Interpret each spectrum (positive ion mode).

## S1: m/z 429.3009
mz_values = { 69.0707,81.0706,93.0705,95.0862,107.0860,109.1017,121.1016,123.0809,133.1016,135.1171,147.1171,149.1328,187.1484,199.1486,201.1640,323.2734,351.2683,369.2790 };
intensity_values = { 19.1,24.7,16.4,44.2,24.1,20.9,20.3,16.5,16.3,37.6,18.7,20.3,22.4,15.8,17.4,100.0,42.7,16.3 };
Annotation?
Small ions: 149.1328 C11H17+, 147.1171 C11H15+, 135.1171 C10H15+, 133.1016 C10H13+, 123.0809 C8H11O+, 121.1016 C9H13+, 109.1017 C8H13+, 107.0860 C8H11+, 95.0862 C7H11+, 93.0705 C7H9+. No formula scored well. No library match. Elutes at 47.5 min.

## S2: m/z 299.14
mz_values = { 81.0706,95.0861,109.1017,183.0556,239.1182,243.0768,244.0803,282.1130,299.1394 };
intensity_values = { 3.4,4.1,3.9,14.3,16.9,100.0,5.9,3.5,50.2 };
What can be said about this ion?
No formula scored well. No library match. Elutes at 48.0 min.

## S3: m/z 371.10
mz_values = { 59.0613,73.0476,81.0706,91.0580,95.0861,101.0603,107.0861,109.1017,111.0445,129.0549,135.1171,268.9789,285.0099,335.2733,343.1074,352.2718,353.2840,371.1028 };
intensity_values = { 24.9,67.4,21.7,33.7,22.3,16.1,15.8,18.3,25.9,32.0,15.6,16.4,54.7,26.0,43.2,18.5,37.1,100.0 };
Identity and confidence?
Small ions: 135.1171 C10H15+, 129.0549 C6H9O3+, 111.0445 C6H7O2+, 109.1017 C8H13+, 107.0861 C8H11+, 101.0603 C5H9O2+, 95.0861 C7H11+. No formula scored well. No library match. Elutes at 47.6 min.

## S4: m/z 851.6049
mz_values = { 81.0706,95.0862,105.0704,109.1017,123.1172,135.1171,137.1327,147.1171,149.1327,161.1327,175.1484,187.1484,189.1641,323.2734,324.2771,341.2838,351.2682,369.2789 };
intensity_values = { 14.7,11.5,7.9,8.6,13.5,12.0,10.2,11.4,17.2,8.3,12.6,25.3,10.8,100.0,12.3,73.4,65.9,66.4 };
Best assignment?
Small ions: 161.1327 C12H17+, 149.1327 C11H17+, 147.1171 C11H15+, 137.1327 C10H17+, 135.1171 C10H15+, 123.1172 C9H15+, 109.1017 C8H13+, 105.0704 C8H9+, 95.0862 C7H11+. No formula scored well. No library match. Elutes at 48.0 min.

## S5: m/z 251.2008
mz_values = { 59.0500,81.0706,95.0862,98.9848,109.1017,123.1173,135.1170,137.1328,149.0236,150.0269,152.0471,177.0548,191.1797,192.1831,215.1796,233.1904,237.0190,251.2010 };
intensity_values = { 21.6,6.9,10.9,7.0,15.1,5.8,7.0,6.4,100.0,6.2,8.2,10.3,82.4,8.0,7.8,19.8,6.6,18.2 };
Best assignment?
Small ions: 137.1328 C10H17+, 135.1170 C10H15+, 123.1173 C9H15+, 109.1017 C8H13+, 95.0862 C7H11+. No formula scored well. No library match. Elutes at 47.0 min.

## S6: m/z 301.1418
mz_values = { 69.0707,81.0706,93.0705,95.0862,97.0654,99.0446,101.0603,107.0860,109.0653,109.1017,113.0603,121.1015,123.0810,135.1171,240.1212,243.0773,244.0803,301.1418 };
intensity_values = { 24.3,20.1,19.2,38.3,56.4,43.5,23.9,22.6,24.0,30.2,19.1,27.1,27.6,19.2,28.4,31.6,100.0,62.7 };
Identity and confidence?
Small ions: 135.1171 C10H15+, 123.0810 C8H11O+, 121.1015 C9H13+, 113.0603 C6H9O2+, 109.1017 C8H13+, 109.0653 C7H9O+, 107.0860 C8H11+, 101.0603 C5H9O2+, 99.0446 C5H7O2+, 97.0654 C6H9O+, 95.0862 C7H11+, 93.0705 C7H9+. No formula scored well. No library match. Elutes at 48.0 min.

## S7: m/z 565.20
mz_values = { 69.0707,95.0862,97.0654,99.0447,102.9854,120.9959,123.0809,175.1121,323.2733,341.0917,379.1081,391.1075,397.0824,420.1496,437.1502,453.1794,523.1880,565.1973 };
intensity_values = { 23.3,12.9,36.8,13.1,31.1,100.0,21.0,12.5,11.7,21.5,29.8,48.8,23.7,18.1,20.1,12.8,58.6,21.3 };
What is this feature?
Small ions: 123.0809 C8H11O+, 99.0447 C5H7O2+, 97.0654 C6H9O+, 95.0862 C7H11+. No formula scored well. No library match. Elutes at 47.9 min.

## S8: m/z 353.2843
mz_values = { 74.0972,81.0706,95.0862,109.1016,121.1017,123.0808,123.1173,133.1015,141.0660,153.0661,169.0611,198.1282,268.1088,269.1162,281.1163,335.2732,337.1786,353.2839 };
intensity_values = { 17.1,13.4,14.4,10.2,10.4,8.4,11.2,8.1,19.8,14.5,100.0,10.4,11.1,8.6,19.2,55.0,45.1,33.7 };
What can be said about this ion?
Small ions: 153.0661 C7H9N2O2+, 141.0660 C6H9N2O2+, 133.1015 C10H13+, 123.1173 C9H15+, 123.0808 C8H11O+, 121.1017 C9H13+, 109.1016 C8H13+, 95.0862 C7H11+. No formula scored well. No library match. Elutes at 47.6 min.

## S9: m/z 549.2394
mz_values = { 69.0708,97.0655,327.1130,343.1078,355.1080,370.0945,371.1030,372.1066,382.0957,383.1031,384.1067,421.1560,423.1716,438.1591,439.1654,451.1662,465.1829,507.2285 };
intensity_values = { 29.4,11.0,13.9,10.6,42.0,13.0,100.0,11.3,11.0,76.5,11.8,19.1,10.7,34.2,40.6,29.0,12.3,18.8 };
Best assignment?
No formula scored well. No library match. Elutes at 46.8 min.

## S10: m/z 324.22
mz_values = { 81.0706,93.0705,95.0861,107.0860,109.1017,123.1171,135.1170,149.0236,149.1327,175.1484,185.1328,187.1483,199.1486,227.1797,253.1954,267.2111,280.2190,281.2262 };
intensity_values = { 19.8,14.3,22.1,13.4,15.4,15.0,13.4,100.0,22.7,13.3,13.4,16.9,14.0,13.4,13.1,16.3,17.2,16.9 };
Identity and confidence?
Small ions: 149.1327 C11H17+, 135.1170 C10H15+, 123.1171 C9H15+, 109.1017 C8H13+, 107.0860 C8H11+, 95.0861 C7H11+, 93.0705 C7H9+. No formula scored well. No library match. Elutes at 48.0 min.

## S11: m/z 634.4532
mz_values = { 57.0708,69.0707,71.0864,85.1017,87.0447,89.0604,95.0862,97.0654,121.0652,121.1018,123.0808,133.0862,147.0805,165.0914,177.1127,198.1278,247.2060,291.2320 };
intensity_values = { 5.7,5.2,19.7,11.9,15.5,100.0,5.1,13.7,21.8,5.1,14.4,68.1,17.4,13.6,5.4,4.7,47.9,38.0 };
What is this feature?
Small ions: 165.0914 C10H13O2+, 147.0805 C10H11O+, 133.0862 C6H13O3+, 123.0808 C8H11O+, 121.1018 C9H13+, 121.0652 C8H9O+, 97.0654 C6H9O+, 87.0447 C4H7O2+, 85.1017 C6H13+. Possible markers: 133.0862 (polyethylene glycol unit). No formula scored well. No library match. Elutes at 47.7 min.

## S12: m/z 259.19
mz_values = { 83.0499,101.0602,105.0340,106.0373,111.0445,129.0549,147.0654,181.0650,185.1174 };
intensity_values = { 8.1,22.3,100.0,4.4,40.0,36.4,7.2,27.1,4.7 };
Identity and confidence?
Small ions: 147.0654 C6H11O4+, 129.0549 C6H9O3+, 101.0602 C5H9O2+. No formula scored well. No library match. Elutes at 47.3 min.

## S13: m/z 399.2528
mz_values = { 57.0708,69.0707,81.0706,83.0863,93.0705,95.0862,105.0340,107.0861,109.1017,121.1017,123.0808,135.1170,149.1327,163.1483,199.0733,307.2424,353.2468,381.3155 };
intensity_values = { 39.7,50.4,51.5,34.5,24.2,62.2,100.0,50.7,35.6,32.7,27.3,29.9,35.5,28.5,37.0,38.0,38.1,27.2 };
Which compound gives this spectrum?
Small ions: 163.1483 C12H19+, 149.1327 C11H17+, 135.1170 C10H15+, 123.0808 C8H11O+, 121.1017 C9H13+, 109.1017 C8H13+, 107.0861 C8H11+, 95.0862 C7H11+, 93.0705 C7H9+. No formula scored well. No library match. Elutes at 47.6 min.

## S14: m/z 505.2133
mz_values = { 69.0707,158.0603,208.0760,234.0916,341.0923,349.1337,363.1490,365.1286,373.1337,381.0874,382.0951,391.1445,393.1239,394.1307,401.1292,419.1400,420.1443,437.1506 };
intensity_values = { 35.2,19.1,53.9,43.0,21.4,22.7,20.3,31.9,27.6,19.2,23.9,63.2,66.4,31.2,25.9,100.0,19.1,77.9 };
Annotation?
No formula scored well. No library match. Elutes at 47.0 min.

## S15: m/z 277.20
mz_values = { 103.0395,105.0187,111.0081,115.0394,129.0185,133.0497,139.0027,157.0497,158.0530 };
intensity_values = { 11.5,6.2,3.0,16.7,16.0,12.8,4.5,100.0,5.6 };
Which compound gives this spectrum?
Small ions: 133.0497 C5H9O4+, 105.0187 C3H5O4+, 103.0395 C4H7O3+. No formula scored well. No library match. Elutes at 47.1 min.

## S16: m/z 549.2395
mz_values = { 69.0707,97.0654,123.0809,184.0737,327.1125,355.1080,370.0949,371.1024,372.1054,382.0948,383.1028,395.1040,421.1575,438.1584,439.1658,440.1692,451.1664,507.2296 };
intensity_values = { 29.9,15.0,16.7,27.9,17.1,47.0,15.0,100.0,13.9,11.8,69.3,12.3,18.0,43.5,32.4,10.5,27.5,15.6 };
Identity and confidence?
Small ions: 123.0809 C8H11O+, 97.0654 C6H9O+. No formula scored well. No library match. Elutes at 47.5 min.

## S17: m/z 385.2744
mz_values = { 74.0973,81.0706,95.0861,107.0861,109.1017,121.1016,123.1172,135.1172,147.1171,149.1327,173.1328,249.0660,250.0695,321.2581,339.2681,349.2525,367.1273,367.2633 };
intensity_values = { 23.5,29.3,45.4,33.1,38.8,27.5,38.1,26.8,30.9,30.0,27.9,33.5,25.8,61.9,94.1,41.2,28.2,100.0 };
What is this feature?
Small ions: 173.1328 C13H17+, 149.1327 C11H17+, 147.1171 C11H15+, 135.1172 C10H15+, 123.1172 C9H15+, 121.1016 C9H13+, 109.1017 C8H13+, 107.0861 C8H11+, 95.0861 C7H11+. No formula scored well. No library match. Elutes at 47.6 min.

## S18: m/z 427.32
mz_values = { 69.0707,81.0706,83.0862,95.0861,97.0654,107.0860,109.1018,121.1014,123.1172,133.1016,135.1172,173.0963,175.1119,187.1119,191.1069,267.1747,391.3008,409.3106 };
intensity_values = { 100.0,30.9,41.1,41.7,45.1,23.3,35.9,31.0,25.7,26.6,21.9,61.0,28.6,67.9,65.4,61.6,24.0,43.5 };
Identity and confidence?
Small ions: 135.1172 C10H15+, 133.1016 C10H13+, 123.1172 C9H15+, 121.1014 C9H13+, 109.1018 C8H13+, 107.0860 C8H11+, 97.0654 C6H9O+, 95.0861 C7H11+. No formula scored well. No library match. Elutes at 47.6 min.

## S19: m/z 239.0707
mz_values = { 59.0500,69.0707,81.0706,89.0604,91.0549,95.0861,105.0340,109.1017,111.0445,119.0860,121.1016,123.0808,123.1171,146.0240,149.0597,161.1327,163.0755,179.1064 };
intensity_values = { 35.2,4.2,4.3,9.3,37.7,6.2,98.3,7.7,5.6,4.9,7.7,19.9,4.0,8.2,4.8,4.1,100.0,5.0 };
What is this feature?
Small ions: 91.0549 C7H7+. Possible markers: 91.0549 (benzyl or tropylium). No formula scored well. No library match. Elutes at 47.3 min.

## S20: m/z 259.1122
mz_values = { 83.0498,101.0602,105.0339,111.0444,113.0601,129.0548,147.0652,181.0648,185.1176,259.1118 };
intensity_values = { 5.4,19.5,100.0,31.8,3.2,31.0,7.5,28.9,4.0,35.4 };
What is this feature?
Small ions: 129.0548 C6H9O3+, 111.0444 C6H7O2+, 101.0602 C5H9O2+, 83.0498 C5H7O+. No formula scored well. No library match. Elutes at 47.1 min.

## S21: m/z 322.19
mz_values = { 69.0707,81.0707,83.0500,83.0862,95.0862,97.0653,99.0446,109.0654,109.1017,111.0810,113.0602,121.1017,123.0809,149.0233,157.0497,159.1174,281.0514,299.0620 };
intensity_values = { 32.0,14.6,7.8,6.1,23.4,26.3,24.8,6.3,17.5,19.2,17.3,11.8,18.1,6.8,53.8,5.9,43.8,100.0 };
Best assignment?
Small ions: 159.1174 C12H15+, 123.0809 C8H11O+, 121.1017 C9H13+, 113.0602 C6H9O2+, 111.0810 C7H11O+, 109.1017 C8H13+, 109.0654 C7H9O+, 99.0446 C5H7O2+, 97.0653 C6H9O+, 95.0862 C7H11+. No formula scored well. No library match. Elutes at 47.6 min.

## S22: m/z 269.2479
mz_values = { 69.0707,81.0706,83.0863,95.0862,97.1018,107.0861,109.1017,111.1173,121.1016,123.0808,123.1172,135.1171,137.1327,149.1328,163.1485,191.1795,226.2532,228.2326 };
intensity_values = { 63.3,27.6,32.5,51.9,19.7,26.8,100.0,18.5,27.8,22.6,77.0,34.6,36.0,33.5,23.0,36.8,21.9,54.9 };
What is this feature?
Small ions: 137.1327 C10H17+, 123.1172 C9H15+, 111.1173 C8H15+, 109.1017 C8H13+, 97.1018 C7H13+, 95.0862 C7H11+. No formula scored well. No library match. Elutes at 47.6 min.

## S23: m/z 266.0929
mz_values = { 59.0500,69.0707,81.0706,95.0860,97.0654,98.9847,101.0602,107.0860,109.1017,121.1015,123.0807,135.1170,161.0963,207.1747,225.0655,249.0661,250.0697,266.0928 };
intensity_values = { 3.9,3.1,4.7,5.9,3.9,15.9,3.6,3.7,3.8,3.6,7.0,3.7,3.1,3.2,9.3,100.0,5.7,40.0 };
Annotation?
Small ions: 123.0807 C8H11O+, 95.0860 C7H11+. No formula scored well. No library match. Elutes at 47.3 min.

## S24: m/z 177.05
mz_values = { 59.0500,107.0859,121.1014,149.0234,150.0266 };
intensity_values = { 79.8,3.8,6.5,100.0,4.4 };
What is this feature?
No formula scored well. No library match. Elutes at 46.7 min.

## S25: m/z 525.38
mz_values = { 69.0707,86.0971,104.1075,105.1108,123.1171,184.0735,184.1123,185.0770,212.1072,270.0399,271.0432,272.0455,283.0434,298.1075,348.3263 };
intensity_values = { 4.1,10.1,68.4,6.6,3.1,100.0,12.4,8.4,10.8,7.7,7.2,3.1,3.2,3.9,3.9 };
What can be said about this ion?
Small ions: 104.1075 C5H14NO+, 86.0971 C5H12N+. Possible markers: 104.1075 (choline). No formula scored well. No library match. Elutes at 47.1 min.

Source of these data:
Sample origin: Aspergillus terreus
MS platform: Q Exactive
Study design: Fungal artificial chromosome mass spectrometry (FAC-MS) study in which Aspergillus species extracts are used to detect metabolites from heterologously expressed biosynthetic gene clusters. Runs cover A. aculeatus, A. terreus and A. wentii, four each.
Study: FAC-MS A terreus
Tags: FAC-MS
